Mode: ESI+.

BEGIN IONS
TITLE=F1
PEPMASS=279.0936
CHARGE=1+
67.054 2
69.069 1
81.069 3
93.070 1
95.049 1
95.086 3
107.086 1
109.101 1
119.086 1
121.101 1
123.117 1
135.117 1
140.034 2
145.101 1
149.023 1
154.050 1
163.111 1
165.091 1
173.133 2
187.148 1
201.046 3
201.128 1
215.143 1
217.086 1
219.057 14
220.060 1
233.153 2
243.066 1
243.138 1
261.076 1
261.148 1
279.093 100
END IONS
Ion formula probably C18H16OP+. A better scan would help confirm this. Retention time: 299 s.

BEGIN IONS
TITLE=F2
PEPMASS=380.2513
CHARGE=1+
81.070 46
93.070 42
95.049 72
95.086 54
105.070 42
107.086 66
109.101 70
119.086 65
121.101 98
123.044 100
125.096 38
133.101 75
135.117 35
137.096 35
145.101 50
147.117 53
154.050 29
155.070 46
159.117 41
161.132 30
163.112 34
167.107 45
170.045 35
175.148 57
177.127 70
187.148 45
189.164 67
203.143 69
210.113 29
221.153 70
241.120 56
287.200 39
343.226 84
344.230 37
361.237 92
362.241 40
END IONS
Ion formula C22H35O5+; adduct and structure open. The selected precursor is its M+1 isotope peak. Confidence 0.93. Retention time: 299 s.

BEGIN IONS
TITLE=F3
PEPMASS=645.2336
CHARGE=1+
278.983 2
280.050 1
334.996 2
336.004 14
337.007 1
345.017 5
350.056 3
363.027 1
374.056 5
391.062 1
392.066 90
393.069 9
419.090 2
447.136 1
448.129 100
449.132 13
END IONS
Ion formula probably C33H39O13+. The selected precursor is its M+2 isotope peak. Retention time: 300 s.

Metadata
Organism or sample type: Alternaria
Instrument: Q Exactive
Sample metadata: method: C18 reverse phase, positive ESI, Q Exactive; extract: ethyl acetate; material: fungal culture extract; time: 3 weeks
Project: Chemical and Genetic Fungal Diversity
Keywords: LCMS, ALTERNARIA
